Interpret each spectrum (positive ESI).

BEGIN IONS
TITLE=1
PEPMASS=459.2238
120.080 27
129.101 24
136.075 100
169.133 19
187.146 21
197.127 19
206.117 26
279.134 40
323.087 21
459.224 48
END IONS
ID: No formula scored well. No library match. It comes off at 3.2 min.

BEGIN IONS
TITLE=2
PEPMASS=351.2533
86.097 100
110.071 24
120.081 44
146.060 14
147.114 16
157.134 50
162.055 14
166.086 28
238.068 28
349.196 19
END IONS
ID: Low-mass fragments fit 86.097 C5H12N+. No formula scored well. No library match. It comes off at 3.4 min.

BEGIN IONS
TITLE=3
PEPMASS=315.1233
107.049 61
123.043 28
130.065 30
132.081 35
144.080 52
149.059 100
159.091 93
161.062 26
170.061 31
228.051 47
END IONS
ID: No formula scored well. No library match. It comes off at 3.5 min.

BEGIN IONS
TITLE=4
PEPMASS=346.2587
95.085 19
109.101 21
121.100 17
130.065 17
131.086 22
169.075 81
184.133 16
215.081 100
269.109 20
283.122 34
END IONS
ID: Best ion formula, uncertain: C18H36NO5+. A better scan would help confirm this. It comes off at 4.1 min.

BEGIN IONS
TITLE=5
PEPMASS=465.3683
109.100 7 C8H13+
110.071 63
155.104 7 C9H15O2+
156.076 100
157.081 8
158.080 9
180.101 16 C10H14NO2+
448.340 76 C27H46NO4+ (loss of NH3)
449.344 22
465.366 16 C27H49N2O4+ precursor
END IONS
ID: Best ion formula, uncertain: C27H49N2O4+. Confidence 0.59. It comes off at 4.2 min.

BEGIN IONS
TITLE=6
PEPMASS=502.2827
126.022 58 C2H8NO3S+
143.117 39
171.115 42 C13H15+
185.164 68
213.128 37
213.161 46 C16H21+
281.227 100 C18H33S+
282.229 29
323.236 96
448.249 66 C25H38NO4S+ (loss of 3 H2O)
END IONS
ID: [M+H]+ of C25H43NO7S; probably CC(CC(=O)NCCS(=O)(=O)O)C1CCC2C3C(O)CC4CC(O)CCC4(C)C3CC(O)C12C or a near isomer. Confidence 0.89. It comes off at 4.2 min.
Candidates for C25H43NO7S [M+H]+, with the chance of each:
  CC(CC(=O)NCCS(=O)(=O)O)C1CCC2C3C(O)CC4CC(O)CCC4(C)C3CC(O)C12C, p=0.34
  CC12CCC(O)CC1CC(O)C1C2CC(O)C2(C)C(CCCC(=O)NCCS(=O)(=O)O)CCC12, p=0.09
  something else, p=0.57

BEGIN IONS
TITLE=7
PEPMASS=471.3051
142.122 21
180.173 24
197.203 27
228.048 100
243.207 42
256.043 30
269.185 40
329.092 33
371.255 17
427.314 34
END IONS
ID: Losses from the precursor: CO2 to 427.314. No formula scored well. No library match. It comes off at 4.8 min.

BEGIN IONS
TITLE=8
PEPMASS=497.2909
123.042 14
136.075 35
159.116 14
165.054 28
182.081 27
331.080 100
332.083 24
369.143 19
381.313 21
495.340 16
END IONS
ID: No formula scored well. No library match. It comes off at 4.8 min.

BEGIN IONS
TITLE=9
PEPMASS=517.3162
95.085 14 C7H11+
135.116 12 C10H15+
147.117 21 C11H15+
161.133 13 C12H17+
365.319 33 C24H45S+
383.328 28 C24H47OS+
463.286 100 C27H43O4S+ (loss of 3 H2O)
464.288 34
515.330 23
515.362 24
END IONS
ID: Ion C27H49O7S+, likely [M+H]+ of C27H48O7S; structure open. Likely class: Steroids and steroid derivatives. Confidence 0.81. It comes off at 5.6 min.
Candidates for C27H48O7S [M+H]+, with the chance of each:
  CC(CCCC(C)C1CCC2C3C(O)CC4CC(O)CCC4(C)C3CC(O)C12C)COS(=O)(=O)O (in silico), p=0.13
  something else, p=0.87

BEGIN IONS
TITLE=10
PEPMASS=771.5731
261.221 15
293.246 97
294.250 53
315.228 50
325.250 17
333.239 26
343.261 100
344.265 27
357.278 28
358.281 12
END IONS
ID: No formula scored well. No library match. It comes off at 5.7 min.

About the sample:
Organism or sample type: Mus musculus
Instrument: maXis
Preparation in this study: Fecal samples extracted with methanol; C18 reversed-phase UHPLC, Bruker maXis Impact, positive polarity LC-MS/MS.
Sample metadata: method: C18 RP-UHPLC, positive mode, maXis Impact; material: feces; extract: methanol
Project: SEED Mouse Fecal
